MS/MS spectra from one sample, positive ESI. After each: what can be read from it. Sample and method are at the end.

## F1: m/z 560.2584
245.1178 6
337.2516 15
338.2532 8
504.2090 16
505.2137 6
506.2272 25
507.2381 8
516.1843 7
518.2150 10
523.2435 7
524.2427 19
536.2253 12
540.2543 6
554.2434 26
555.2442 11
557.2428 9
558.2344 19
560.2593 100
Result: Losses from the precursor: HF to 540.2543, C3H6 to 518.2150, 3 H2O to 506.2272. Eluted at 352 s.

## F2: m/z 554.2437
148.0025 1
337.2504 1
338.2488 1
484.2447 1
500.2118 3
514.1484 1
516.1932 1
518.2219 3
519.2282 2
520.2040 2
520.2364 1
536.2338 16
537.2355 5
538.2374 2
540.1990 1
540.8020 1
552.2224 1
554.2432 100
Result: Losses from the precursor: H2O to 536.2338, 2 H2O to 518.2219, 3 H2O to 500.2118. Eluted at 343 s.

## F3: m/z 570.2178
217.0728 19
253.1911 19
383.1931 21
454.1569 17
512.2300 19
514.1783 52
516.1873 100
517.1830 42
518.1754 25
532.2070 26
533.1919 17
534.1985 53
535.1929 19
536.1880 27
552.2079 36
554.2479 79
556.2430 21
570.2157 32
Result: Losses from the precursor: H2O to 552.2079, 2 H2O to 534.1985, 3 H2O to 516.1873. Eluted at 354 s.

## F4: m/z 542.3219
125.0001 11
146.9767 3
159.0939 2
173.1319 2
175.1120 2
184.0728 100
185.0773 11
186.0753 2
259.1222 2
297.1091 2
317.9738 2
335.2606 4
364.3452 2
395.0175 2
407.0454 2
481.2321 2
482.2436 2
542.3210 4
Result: Probably LPC 20:5, C28H48NO7P, as [M+H]+. Confidence 0.80. Eluted at 480 s.
Assigned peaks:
  542.3210 = C28H49NO7P+ precursor
  184.0728 = C5H15NO4P+
  125.0001 = C2H6O4P+

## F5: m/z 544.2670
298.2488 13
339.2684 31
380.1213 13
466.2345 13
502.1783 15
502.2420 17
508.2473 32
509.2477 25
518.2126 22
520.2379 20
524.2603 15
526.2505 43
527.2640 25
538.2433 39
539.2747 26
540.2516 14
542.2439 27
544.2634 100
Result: Losses from the precursor: HF to 524.2603, 2 H2O to 508.2473. Eluted at 395 s.

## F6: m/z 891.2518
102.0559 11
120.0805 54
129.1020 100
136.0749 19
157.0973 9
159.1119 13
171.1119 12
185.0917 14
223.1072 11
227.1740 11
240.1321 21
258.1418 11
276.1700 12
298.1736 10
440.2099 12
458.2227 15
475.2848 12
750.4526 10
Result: Small ions: 102.0559 C4H8NO2+. Eluted at 433 s.

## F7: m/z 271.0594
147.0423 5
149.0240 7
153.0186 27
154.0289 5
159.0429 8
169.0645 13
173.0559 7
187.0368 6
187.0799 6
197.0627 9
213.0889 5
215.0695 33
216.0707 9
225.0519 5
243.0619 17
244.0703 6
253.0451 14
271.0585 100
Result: The ion is C15H11O5+. Eluted at 335 s.

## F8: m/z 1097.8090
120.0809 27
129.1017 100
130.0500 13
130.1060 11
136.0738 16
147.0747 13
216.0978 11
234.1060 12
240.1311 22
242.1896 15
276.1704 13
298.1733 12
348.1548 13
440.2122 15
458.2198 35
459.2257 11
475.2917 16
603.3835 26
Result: Small ions: 147.0747 C5H11N2O3+. Eluted at 413 s.

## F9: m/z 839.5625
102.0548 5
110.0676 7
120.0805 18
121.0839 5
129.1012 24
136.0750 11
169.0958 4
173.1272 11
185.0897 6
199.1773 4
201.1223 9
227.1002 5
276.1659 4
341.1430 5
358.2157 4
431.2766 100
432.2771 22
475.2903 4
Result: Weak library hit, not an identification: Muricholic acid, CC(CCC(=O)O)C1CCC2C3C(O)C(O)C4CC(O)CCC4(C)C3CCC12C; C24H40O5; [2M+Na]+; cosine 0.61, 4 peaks. Small ions: 102.0548 C4H8NO2+. Eluted at 411 s.

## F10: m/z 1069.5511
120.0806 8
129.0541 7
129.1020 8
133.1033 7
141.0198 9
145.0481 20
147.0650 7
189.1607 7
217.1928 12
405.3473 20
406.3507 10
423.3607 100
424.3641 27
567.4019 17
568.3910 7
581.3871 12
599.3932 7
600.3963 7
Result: Tentatively Soyasaponin bg, CC1=C(O)C(=O)CC(OC2CC(C)(C)CC3C4=CCC5C6(C)CCC(OC7OC(C(=O)O)C(O)C(O)C7OC7OC(CO)C(O)C(O)C7OC7OC(C)C(O)C(O)C7O)C(C)(CO)C6CCC5(C)C4(C)CCC23C)O1 or a related isomer (C54H84O21, [M+H]+). Confidence 0.68. Eluted at 437 s.
Ranked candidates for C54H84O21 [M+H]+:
  Soyasaponin bg, CC1=C(O)C(=O)CC(OC2CC(C)(C)CC3C4=CCC5C6(C)CCC(OC7OC(C(=O)O)C(O)C(O)C7OC7OC(CO)C(O)C(O)C7OC7OC(C)C(O)C(O)C7O)C(C)(CO)C6CCC5(C)C4(C)CCC23C)O1, p=0.68
  something else, p=0.32
Assigned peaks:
  423.3607 = C30H47O+
  405.3473 = C30H45+
  217.1928 = C16H25+
  147.0650 = C6H11O4+
  145.0481 = C6H9O4+
  129.0541 = C6H9O3+

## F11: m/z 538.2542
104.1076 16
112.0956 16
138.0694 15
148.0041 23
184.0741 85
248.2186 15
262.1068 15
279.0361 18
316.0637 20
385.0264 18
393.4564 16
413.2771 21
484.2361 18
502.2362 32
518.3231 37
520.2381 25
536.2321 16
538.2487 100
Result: Losses from the precursor: 2 H2O to 502.2362. Small ions: 104.1076 C5H14NO+. Commonly read as 104.1076 (choline), though other structures fit. Eluted at 422 s.

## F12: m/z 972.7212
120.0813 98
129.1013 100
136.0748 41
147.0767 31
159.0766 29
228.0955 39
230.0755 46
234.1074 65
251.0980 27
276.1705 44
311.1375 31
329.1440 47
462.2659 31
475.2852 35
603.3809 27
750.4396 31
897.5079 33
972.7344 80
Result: Not annotated. Eluted at 370 s.

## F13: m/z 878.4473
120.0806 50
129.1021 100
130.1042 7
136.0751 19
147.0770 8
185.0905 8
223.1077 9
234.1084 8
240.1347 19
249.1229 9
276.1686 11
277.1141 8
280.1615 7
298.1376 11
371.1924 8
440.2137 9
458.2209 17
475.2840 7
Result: No confident match or formula. Eluted at 407 s.

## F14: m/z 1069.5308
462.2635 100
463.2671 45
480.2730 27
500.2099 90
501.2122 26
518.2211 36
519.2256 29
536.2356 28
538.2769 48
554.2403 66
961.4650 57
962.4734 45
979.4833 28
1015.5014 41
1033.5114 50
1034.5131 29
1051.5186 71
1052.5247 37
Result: Losses from the precursor: H2O to 1051.5186, 2 H2O to 1033.5114, 3 H2O to 1015.5014. Eluted at 343 s.

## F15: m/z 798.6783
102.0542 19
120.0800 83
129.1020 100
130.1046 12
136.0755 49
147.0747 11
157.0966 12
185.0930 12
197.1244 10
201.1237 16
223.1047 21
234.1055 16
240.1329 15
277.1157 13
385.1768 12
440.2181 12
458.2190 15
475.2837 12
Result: Small ions: 147.0747 C5H11N2O3+, 102.0542 C4H8NO2+. Eluted at 413 s.

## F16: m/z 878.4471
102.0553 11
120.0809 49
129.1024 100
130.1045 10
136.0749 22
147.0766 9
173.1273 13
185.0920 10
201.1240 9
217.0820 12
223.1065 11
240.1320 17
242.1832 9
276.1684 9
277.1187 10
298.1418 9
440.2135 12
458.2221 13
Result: Small ions: 102.0553 C4H8NO2+. Eluted at 412 s.

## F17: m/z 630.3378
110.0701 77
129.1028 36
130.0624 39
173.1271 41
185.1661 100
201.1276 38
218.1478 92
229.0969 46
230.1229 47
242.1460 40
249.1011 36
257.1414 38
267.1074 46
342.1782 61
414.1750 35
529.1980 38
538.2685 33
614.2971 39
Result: Unassigned. Eluted at 351 s.

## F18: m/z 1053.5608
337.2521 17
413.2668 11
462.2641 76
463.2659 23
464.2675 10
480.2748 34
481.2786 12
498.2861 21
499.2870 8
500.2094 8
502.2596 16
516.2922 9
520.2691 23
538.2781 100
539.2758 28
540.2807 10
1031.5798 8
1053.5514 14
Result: The ion is C52H90N2NaO14S2+. Likely class: Steroids and steroid derivatives. Confidence 1.00. Eluted at 343 s.

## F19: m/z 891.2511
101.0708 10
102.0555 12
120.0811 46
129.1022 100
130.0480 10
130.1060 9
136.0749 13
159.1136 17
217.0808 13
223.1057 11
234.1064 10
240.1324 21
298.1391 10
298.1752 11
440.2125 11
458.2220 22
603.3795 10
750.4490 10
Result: Small ions: 102.0555 C4H8NO2+, 101.0708 C4H9N2O+. Eluted at 436 s.

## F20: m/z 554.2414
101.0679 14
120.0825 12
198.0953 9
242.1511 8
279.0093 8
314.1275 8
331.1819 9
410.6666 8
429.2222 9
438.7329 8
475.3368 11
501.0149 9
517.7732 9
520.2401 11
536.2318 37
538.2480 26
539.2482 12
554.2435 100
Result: Losses from the precursor: H2O to 536.2318. Eluted at 403 s.

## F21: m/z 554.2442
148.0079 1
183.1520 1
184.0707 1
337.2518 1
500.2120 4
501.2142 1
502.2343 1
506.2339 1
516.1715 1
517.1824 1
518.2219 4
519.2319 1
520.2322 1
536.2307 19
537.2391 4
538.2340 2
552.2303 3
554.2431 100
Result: Losses from the precursor: H2O to 536.2307, 2 H2O to 518.2219, 3 H2O to 500.2120. Eluted at 339 s.

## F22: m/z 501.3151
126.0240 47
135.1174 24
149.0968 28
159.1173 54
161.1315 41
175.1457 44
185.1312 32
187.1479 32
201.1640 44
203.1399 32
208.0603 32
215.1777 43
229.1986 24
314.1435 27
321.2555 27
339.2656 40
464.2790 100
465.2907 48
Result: The ion is C30H45O6+. A better scan would help confirm this. Confidence 0.94. Eluted at 443 s.
Assigned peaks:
  339.2656 = C24H35O+
  321.2555 = C24H33+
  215.1777 = C16H23+
  201.1640 = C15H21+
  187.1479 = C14H19+
  185.1312 = C14H17+
  175.1457 = C13H19+
  161.1315 = C12H17+
  159.1173 = C12H15+
  149.0968 = C10H13O+
  135.1174 = C10H15+

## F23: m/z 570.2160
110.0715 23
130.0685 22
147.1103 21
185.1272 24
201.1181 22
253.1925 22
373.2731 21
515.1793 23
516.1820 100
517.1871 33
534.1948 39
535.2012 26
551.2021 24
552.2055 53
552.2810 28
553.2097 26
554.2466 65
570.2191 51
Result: Losses from the precursor: H2O to 552.2055, 2 H2O to 534.1948, 3 H2O to 516.1820. Eluted at 356 s.

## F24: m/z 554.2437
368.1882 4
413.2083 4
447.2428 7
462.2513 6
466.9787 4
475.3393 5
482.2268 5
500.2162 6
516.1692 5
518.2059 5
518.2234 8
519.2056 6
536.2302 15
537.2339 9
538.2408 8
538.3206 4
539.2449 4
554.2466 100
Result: Candidate ion formulas, none certain: C27H42NO7P2+ (64% of fragment height). The first would be C27H41NO7P2 as [M+H]+. Under C27H42NO7P2+: fragments: 536.2302 C27H40NO6P2+, 519.2056 C27H37O6P2+. Losses from the precursor: H2O to 536.2302, H2O + NH3 to 519.2056, 2 H2O to 518.2234. Eluted at 388 s.

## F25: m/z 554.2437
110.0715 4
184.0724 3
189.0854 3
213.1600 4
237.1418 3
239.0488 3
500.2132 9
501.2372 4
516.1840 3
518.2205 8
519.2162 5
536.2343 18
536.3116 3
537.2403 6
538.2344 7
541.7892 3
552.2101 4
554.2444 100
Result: Candidate ion formulas, none certain: C30H34F2N3O5+ (73% of fragment height); C27H35F3N3O6+ (73% of fragment height); C27H37N3NaO8+ (72% of fragment height). Losses from the precursor: H2O to 536.2343, 2 H2O to 518.2205, 3 H2O to 500.2132. Eluted at 374 s.

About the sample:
Source: Mus musculus
Instrument: maXis
Preparation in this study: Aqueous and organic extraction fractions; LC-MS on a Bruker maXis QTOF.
Extract: aqueous
Study: Mouse dataset
MassIVE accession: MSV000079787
